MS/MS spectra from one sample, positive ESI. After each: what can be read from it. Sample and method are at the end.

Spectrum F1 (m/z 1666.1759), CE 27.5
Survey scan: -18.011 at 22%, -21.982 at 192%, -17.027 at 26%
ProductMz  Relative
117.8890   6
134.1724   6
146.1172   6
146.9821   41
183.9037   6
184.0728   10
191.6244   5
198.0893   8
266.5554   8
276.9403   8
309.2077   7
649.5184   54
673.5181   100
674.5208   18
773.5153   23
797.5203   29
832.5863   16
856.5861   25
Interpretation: Tentative composition C94H168N2NaO16P2+. Another ion of the same compound would help confirm this. Some main peaks are unassigned, so the spectrum may be mixed. Eluted at 10.4 min.

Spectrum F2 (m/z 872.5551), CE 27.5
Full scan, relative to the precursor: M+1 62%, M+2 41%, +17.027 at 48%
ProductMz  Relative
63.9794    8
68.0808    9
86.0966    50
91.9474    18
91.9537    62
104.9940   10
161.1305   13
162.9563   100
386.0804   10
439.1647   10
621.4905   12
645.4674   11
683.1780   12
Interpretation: Probably PC 40:6, C48H84NO8P, as [M+K]+. Another ion of the same compound would help confirm this. (p = 0.74). Eluted at 10.4 min.
Peak formulas, by exact mass: 162.9563: C2H5KO4P+; 86.0966: C5H12N+

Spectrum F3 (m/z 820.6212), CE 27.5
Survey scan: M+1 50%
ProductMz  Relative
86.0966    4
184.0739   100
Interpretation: C48H87NO7P+; most likely C48H86NO7P as [M+H]+. No structure assigned. Class: Glycerophospholipids. (p = 0.85). Eluted at 10.4 min.
Peak formulas, by exact mass: 184.0739: C5H15NO4P+; 86.0966: C5H12N+

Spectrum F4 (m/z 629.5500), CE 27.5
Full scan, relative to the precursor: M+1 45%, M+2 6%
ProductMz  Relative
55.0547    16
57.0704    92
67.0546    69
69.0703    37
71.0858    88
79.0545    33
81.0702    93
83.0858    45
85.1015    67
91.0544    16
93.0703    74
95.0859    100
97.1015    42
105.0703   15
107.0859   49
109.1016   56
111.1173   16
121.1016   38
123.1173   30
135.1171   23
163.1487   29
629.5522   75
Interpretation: Tentative composition C41H73O4+. (p = 0.74). Eluted at 10.4 min.
Peak formulas, by exact mass: 629.5522: C41H73O4+ (precursor); 163.1487: C12H19+; 135.1171: C10H15+; 123.1173: C9H15+; 121.1016: C9H13+; 111.1173: C8H15+; 109.1016: C8H13+; 107.0859: C8H11+; 105.0703: C8H9+; 97.1015: C7H13+; 95.0859: C7H11+; 93.0703: C7H9+; 91.0544: C7H7+; 85.1015: C6H13+; 83.0858: C6H11+; 81.0702: C6H9+; 79.0545: C6H7+; 71.0858: C5H11+; 69.0703: C5H9+; 67.0546: C5H7+; 57.0704: C4H9+; 55.0547: C4H7+

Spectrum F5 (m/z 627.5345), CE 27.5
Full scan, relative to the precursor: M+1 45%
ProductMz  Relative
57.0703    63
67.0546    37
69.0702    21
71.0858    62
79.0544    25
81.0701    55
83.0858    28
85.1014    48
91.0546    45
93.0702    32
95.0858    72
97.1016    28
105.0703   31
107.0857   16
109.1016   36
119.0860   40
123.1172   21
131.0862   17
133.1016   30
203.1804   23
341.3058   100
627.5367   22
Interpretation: Tentative composition C41H71O4+. (p = 0.51). Eluted at 10.4 min.
Peak formulas, by exact mass: 627.5367: C41H71O4+ (precursor); 341.3058: C21H41O3+; 203.1804: C15H23+; 133.1016: C10H13+; 131.0862: C10H11+; 123.1172: C9H15+; 119.0860: C9H11+; 109.1016: C8H13+; 107.0857: C8H11+; 105.0703: C8H9+; 97.1016: C7H13+; 95.0858: C7H11+; 93.0702: C7H9+; 91.0546: C7H7+; 85.1014: C6H13+; 83.0858: C6H11+; 81.0701: C6H9+; 79.0544: C6H7+; 71.0858: C5H11+; 69.0702: C5H9+; 67.0546: C5H7+; 57.0703: C4H9+

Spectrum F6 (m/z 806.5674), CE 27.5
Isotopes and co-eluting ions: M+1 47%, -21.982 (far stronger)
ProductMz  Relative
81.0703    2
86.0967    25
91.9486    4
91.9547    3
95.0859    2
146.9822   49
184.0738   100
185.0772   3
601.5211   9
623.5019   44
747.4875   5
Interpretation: Tentative composition C44H82NNaO8P+. Class: Glycerophospholipids. (p = 0.60). Eluted at 10.4 min.
Peak formulas, by exact mass: 146.9822: C2H5NaO4P+; 86.0967: C5H12N+

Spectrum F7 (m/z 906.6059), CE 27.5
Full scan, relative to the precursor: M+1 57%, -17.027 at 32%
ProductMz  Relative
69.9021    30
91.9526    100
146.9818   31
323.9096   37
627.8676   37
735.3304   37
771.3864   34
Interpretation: Tentative composition C47H89NO13P+. Another ion of the same compound would help confirm this. Some main peaks are unassigned, so the spectrum may be mixed. Eluted at 10.4 min.

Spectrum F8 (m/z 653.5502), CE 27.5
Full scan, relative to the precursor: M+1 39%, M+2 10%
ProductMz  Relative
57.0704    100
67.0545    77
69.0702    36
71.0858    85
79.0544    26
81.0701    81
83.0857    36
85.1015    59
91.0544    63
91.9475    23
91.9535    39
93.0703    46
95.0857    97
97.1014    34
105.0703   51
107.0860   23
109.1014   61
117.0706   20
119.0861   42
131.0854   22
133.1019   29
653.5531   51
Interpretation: C43H73O4+; most likely C43H74O5 as [M+H-H2O]+. No structure assigned. Class: Glycerolipids. (p = 0.87). Eluted at 10.4 min.
Peak formulas, by exact mass: 653.5531: C43H73O4+ (precursor); 133.1019: C10H13+; 131.0854: C10H11+; 119.0861: C9H11+; 117.0706: C9H9+; 109.1014: C8H13+; 107.0860: C8H11+; 105.0703: C8H9+; 97.1014: C7H13+; 95.0857: C7H11+; 93.0703: C7H9+; 91.0544: C7H7+; 85.1015: C6H13+; 83.0857: C6H11+; 81.0701: C6H9+; 79.0544: C6H7+; 71.0858: C5H11+; 69.0702: C5H9+; 67.0545: C5H7+; 57.0704: C4H9+

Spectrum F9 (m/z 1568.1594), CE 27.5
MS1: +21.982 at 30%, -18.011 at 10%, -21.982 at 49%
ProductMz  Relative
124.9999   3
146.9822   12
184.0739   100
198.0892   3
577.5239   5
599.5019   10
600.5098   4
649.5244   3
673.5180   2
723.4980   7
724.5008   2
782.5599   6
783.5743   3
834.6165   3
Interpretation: Probably PC 36:3, C44H82NO8P, as [2M+H]+. Another ion of the same compound would help confirm this. (p = 0.71). Eluted at 10.5 min.
Peak formulas, by exact mass: 184.0739: C5H15NO4P+

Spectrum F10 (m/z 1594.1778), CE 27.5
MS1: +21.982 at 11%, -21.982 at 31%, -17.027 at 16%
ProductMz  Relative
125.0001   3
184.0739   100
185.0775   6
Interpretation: Probably PC 36:2, C44H84NO8P, as [2M+Na]+. Another ion of the same compound would help confirm this. (p = 0.90). Eluted at 10.6 min.

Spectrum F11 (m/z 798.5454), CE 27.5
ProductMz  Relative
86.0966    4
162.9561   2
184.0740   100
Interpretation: C42H82KNO8P+; most likely C42H82NO8P as [M+K]+. No structure assigned. Class: Glycerophospholipids. This scan alone may not settle the call. (p = 0.78) The spectrum may be mixed. Eluted at 10.6 min.
Peak formulas, by exact mass: 86.0966: C5H12N+

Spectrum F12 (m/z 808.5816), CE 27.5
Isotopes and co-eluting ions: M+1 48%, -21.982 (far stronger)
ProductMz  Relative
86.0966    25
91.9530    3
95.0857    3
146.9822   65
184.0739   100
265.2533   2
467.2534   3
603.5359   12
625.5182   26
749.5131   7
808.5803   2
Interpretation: Tentative composition C44H84NNaO8P+. Class: Glycerophospholipids. (p = 0.77). Eluted at 10.7 min.
Peak formulas, by exact mass: 808.5803: C44H84NNaO8P+ (precursor); 749.5131: C41H75NaO8P+ (loss of C3H9N); 146.9822: C2H5NaO4P+; 86.0966: C5H12N+

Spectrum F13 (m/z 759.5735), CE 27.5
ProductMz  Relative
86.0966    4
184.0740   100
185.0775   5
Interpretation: Lipid PC 34:2 (C42H80NO8P, [M+H]+); chains and positions are not fixed. What was isolated is the M+1 isotope of that ion. (p = 0.90). Eluted at 10.7 min.

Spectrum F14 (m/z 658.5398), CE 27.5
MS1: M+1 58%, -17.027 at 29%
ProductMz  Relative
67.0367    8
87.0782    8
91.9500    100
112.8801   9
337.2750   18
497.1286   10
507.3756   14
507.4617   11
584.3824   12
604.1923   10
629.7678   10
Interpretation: Tentative composition C41H72NO5+. Some main peaks are unassigned, so the spectrum may be mixed. Eluted at 10.7 min.

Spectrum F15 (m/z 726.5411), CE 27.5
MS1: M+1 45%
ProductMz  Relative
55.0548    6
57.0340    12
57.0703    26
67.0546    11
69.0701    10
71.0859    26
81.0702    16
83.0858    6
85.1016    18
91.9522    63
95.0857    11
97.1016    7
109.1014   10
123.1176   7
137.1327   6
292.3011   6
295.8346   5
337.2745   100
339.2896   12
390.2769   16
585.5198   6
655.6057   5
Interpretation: A weak lead: PE O-36:4, C41H76NO7P, [M+H]+. (p = 0.56). Eluted at 10.7 min.
Peak formulas, by exact mass: 390.2769: C20H41NO4P+; 339.2896: C21H39O3+; 337.2745: C21H37O3+; 292.3011: C20H38N+; 137.1327: C10H17+; 123.1176: C9H15+; 109.1014: C8H13+; 97.1016: C7H13+; 95.0857: C7H11+; 85.1016: C6H13+; 83.0858: C6H11+; 81.0702: C6H9+; 71.0859: C5H11+; 69.0701: C5H9+; 67.0546: C5H7+; 57.0703: C4H9+; 57.0340: C3H5O+; 55.0548: C4H7+

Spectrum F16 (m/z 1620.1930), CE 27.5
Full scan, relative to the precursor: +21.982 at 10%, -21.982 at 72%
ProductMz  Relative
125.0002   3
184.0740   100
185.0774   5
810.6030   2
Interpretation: Lipid PC 38:4 (C46H84NO8P, [2M+H]+); chains and positions are not fixed. Another ion of the same compound would help confirm this. (p = 0.91). Eluted at 10.7 min.
Peak formulas, by exact mass: 184.0740: C5H15NO4P+

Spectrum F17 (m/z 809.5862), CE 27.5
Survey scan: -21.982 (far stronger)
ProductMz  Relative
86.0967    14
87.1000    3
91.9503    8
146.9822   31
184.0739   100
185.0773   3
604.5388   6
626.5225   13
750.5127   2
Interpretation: Tentative composition C44H84NNaO8P+. Class: Glycerophospholipids. What was isolated is the M+1 isotope of that ion. (p = 0.74). Eluted at 10.7 min.

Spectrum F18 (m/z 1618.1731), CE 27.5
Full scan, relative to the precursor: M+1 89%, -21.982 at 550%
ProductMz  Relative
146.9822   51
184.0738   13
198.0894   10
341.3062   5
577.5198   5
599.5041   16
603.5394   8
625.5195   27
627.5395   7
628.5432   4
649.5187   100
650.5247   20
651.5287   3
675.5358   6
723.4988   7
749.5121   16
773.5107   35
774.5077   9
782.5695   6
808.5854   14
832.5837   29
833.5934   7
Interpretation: Ion formula C90H168N2NaO16P2+; adduct and structure open. Another ion of the same compound would help confirm this. Some main peaks are unassigned, so the spectrum may be mixed. Eluted at 10.7 min.

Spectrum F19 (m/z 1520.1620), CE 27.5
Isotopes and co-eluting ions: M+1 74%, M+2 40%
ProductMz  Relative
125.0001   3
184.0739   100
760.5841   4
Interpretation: Probably PC 34:1, C42H82NO8P, as [2M+H]+. Another ion of the same compound would help confirm this. (p = 0.87). Eluted at 10.8 min.
Peak formulas, by exact mass: 184.0739: C5H15NO4P+

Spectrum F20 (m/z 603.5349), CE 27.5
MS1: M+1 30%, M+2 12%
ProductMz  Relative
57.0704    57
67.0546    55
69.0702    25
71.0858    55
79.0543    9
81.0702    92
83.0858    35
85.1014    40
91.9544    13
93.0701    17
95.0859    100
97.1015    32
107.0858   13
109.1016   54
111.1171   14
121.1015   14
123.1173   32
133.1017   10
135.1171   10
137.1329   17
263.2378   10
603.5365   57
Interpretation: C39H71O4+; most likely C39H72O5 as [M+H-H2O]+. No structure assigned. Class: Glycerolipids. (p = 0.86). Eluted at 10.8 min.
Peak formulas, by exact mass: 603.5365: C39H71O4+ (precursor); 263.2378: C18H31O+; 137.1329: C10H17+; 135.1171: C10H15+; 133.1017: C10H13+; 123.1173: C9H15+; 121.1015: C9H13+; 111.1171: C8H15+; 109.1016: C8H13+; 107.0858: C8H11+; 97.1015: C7H13+; 95.0859: C7H11+; 93.0701: C7H9+; 85.1014: C6H13+; 83.0858: C6H11+; 81.0702: C6H9+; 79.0543: C6H7+; 71.0858: C5H11+; 69.0702: C5H9+; 67.0546: C5H7+; 57.0704: C4H9+

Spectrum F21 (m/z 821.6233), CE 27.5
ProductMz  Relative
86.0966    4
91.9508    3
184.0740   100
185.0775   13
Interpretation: Probably PC O-40:6, C48H86NO7P, as [M+H]+. What was isolated is the M+1 isotope of that ion. (p = 0.78) The spectrum may be mixed. Eluted at 10.8 min.

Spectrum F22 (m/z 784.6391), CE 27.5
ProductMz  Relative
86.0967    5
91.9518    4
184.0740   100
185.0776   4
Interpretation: Probably SM 40:3;O2, C45H87N2O6P, as [M+H]+. What was isolated is the M+1 isotope of that ion. (p = 0.82) The spectrum may be mixed. Eluted at 10.8 min.

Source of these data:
Source: Mus musculus
Mass spectrometer: Thermo Q Exactive Orbitrap
Material: blood plasma
Treatment: vehicle
Medium: high-fat diet
Run details: sample source: Plasma; chromatography: Reversed phase; Thermo Acclaim C30 (150 x 2.1mm,3um); diet: HFD
Project: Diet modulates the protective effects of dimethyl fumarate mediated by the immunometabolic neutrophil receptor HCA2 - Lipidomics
